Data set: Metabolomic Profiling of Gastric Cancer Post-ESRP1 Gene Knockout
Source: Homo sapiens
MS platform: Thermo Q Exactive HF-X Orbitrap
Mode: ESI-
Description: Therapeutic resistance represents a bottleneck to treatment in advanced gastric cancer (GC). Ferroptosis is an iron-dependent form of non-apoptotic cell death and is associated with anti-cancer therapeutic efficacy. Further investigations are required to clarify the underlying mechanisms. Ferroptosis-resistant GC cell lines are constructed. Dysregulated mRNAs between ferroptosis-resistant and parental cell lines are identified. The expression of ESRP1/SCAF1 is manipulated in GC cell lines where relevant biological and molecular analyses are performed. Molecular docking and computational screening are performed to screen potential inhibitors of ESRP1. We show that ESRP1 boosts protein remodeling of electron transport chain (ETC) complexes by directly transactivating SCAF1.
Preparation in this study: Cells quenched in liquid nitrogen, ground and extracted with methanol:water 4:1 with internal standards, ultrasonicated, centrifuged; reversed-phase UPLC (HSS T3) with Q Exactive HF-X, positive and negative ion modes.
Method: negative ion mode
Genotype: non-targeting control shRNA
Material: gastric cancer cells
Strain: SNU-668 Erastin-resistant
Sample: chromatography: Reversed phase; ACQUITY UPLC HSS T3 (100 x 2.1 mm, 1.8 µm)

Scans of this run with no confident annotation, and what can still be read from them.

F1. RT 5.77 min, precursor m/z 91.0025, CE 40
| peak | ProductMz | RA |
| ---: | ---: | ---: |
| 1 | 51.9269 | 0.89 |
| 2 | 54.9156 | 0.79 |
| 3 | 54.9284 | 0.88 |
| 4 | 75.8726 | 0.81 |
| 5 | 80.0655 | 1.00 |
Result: Likely inorganic or metal-containing ion.

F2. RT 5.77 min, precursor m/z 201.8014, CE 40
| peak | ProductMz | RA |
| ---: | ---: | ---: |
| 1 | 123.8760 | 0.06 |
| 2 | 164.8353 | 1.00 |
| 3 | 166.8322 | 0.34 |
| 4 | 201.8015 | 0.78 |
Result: Likely inorganic or metal-containing ion.

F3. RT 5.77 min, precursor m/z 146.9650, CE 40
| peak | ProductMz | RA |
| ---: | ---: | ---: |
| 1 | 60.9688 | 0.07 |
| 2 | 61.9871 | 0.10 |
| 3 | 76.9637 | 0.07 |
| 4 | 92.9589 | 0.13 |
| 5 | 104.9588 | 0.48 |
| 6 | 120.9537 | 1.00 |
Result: Likely inorganic or metal-containing ion.

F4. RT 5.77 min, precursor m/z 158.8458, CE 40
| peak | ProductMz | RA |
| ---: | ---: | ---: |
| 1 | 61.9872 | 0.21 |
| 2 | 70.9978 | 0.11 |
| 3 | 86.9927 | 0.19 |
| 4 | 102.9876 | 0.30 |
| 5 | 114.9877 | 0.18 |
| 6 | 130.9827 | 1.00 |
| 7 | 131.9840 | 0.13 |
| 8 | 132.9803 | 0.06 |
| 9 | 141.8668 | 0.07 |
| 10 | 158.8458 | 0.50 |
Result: Likely inorganic or metal-containing ion. This scan alone may not settle the call. The spectrum may be mixed.

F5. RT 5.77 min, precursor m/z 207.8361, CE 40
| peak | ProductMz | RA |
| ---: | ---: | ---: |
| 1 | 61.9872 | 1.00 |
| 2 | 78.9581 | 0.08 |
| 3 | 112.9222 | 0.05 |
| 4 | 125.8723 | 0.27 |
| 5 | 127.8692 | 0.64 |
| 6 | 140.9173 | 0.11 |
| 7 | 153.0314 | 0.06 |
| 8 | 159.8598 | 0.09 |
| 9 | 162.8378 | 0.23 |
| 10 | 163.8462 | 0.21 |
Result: Likely inorganic or metal-containing ion.

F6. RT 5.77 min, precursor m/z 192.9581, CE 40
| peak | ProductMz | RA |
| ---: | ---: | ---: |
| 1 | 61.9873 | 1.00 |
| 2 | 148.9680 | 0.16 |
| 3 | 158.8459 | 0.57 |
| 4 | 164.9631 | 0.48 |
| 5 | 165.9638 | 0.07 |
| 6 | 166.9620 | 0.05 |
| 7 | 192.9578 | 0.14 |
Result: Likely inorganic or metal-containing ion.

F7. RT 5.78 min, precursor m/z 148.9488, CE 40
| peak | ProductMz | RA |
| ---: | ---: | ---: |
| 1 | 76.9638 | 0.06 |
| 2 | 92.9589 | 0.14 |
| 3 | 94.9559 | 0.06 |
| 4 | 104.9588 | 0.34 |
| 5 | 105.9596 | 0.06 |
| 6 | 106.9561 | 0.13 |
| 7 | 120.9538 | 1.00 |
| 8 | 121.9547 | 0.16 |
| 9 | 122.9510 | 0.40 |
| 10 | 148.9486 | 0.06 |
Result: Likely inorganic or metal-containing ion.

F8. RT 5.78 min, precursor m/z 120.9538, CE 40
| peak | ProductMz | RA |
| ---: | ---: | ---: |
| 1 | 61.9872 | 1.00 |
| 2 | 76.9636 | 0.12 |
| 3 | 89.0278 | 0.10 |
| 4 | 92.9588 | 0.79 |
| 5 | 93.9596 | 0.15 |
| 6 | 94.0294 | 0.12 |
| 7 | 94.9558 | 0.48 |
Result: Likely inorganic or metal-containing ion.

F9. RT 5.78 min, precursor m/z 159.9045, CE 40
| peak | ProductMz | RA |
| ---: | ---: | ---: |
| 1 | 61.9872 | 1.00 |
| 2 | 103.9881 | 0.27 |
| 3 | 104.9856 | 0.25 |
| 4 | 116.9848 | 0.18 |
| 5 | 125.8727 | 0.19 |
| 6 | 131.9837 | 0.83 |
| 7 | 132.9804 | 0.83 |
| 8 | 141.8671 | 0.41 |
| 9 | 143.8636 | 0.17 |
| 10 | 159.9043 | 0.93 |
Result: Likely inorganic or metal-containing ion. The spectrum may be mixed.

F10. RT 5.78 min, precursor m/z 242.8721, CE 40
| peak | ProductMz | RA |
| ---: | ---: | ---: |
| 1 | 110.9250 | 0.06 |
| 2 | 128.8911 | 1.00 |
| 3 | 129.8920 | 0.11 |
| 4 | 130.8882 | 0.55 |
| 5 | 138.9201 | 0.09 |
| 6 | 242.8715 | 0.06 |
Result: Likely inorganic or metal-containing ion.

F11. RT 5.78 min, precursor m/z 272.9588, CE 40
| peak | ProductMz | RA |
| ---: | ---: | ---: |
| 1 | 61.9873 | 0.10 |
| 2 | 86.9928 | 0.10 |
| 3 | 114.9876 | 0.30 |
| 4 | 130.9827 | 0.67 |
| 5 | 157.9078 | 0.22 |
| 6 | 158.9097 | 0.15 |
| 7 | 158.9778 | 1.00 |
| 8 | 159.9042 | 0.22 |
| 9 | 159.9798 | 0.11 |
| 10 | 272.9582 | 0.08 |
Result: Likely inorganic or metal-containing ion.

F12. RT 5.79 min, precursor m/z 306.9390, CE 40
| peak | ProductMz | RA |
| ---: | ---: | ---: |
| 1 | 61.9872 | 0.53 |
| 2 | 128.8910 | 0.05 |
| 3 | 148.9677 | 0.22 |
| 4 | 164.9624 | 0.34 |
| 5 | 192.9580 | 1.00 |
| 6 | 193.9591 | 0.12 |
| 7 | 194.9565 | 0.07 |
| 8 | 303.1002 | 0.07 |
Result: Likely inorganic or metal-containing ion.

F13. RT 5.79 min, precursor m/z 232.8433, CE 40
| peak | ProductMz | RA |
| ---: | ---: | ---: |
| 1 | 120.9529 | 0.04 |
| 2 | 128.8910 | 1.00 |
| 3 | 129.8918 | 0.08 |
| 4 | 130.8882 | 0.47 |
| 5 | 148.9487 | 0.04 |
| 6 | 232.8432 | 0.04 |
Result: Likely inorganic or metal-containing ion.

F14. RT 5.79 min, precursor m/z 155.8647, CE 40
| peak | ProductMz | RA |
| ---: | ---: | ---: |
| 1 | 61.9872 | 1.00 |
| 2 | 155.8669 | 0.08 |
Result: Likely inorganic or metal-containing ion. The spectrum may be mixed.

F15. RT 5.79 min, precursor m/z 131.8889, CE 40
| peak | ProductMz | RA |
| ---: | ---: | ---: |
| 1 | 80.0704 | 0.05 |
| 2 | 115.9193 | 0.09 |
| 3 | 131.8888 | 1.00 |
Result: Likely inorganic or metal-containing ion. This scan alone may not settle the call.

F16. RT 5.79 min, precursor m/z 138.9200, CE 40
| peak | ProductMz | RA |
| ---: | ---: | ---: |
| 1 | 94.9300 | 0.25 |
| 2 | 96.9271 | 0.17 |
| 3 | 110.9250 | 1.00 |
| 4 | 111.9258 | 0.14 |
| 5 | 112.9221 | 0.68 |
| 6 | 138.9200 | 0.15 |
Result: Likely inorganic or metal-containing ion.

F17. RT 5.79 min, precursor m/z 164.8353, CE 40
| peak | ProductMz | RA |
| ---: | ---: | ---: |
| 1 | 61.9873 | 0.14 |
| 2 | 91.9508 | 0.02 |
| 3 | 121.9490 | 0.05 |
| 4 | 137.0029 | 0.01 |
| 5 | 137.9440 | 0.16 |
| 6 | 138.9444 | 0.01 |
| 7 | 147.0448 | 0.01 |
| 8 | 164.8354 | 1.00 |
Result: Likely inorganic or metal-containing ion.

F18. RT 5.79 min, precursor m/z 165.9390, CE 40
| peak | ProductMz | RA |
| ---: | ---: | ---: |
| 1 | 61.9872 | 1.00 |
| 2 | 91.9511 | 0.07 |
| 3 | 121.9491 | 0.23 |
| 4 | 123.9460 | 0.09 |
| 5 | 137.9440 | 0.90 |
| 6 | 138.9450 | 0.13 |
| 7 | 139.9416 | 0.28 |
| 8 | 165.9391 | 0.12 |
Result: Likely inorganic or metal-containing ion.

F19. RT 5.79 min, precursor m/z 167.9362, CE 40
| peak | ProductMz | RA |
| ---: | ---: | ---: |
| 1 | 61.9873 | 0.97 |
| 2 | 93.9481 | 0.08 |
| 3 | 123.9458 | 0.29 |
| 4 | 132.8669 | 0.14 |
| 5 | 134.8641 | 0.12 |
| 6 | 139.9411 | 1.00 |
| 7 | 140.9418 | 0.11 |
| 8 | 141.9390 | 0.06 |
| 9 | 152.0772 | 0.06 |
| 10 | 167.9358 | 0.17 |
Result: Likely inorganic or metal-containing ion.

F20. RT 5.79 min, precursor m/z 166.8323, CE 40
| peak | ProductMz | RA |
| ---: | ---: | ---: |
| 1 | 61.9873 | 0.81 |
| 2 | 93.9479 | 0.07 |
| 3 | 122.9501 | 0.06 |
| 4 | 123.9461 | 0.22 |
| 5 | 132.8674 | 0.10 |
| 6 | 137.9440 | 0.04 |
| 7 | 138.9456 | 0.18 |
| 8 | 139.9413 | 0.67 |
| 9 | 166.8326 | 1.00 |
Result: Likely inorganic or metal-containing ion.

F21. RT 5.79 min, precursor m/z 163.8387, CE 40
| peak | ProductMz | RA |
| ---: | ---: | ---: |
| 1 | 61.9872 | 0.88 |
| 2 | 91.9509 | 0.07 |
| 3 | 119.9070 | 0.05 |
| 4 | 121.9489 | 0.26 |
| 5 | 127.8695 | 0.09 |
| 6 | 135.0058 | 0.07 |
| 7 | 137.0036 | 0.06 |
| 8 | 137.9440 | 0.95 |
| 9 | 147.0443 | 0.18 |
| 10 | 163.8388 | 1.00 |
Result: Likely inorganic or metal-containing ion.

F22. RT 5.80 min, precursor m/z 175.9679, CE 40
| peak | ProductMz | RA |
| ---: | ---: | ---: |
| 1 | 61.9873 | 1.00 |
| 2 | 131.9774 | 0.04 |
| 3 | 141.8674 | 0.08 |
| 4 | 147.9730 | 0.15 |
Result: Likely inorganic or metal-containing ion.

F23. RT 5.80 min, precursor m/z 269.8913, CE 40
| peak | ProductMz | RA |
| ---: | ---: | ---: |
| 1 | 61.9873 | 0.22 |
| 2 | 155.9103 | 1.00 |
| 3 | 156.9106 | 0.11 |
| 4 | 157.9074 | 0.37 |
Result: Likely inorganic or metal-containing ion.

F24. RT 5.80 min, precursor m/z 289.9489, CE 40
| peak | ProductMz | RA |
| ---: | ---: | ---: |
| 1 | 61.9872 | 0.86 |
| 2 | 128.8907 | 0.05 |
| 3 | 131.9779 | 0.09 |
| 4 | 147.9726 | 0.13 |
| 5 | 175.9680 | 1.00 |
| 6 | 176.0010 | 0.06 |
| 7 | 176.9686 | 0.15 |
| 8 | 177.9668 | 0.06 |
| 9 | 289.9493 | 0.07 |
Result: Likely inorganic or metal-containing ion.

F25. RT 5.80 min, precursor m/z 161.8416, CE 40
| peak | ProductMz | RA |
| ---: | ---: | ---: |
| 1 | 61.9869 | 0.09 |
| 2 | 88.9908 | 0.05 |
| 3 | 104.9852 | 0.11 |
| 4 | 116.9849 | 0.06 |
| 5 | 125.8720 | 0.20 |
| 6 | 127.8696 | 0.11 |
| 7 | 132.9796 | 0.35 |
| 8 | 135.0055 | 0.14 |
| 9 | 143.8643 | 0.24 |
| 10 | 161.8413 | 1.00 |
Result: Likely inorganic or metal-containing ion.

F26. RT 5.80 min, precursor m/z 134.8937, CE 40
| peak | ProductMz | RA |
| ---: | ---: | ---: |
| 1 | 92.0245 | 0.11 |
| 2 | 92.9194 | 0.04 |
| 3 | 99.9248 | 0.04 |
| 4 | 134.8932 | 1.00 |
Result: Likely inorganic or metal-containing ion. This scan alone may not settle the call. The spectrum may be mixed.

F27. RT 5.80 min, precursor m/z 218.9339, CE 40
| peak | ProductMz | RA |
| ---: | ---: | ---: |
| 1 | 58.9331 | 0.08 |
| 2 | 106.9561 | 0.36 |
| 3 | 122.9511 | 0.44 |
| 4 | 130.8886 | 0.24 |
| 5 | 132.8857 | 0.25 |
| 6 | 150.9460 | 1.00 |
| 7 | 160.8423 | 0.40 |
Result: Likely inorganic or metal-containing ion.

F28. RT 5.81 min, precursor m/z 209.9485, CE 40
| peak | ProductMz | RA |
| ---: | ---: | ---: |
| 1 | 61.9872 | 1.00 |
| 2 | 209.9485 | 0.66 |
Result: Likely inorganic or metal-containing ion. This scan alone may not settle the call.

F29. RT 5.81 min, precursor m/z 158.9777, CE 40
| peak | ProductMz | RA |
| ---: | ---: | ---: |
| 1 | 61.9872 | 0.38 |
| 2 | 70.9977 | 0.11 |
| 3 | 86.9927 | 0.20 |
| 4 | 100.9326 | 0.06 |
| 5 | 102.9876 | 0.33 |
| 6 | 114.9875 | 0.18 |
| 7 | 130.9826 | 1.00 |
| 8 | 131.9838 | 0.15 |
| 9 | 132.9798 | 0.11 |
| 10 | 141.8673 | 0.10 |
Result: Likely inorganic or metal-containing ion. This scan alone may not settle the call.

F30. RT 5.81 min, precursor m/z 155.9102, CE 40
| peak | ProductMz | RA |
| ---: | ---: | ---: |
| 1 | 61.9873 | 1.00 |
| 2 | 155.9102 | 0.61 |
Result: Likely inorganic or metal-containing ion.

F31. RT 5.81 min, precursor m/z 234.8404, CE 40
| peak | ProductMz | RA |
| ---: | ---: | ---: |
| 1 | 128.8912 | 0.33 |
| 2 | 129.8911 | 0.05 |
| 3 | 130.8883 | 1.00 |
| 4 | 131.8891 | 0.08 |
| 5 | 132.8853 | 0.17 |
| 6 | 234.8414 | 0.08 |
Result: Likely inorganic or metal-containing ion.

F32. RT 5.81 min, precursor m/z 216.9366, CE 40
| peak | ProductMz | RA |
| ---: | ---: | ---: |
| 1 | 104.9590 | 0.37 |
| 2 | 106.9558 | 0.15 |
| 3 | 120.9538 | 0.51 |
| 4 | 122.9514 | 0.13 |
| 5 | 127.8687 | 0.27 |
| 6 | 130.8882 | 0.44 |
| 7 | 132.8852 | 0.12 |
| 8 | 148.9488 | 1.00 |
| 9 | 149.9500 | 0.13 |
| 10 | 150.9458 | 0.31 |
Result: Likely inorganic or metal-containing ion.

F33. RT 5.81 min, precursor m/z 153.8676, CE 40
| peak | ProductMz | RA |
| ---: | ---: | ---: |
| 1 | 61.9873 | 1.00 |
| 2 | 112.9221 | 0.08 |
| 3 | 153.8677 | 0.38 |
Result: Likely inorganic or metal-containing ion. This scan alone may not settle the call.

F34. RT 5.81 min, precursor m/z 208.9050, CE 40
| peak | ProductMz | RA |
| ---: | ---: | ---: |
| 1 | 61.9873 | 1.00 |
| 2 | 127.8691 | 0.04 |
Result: Likely inorganic or metal-containing ion.
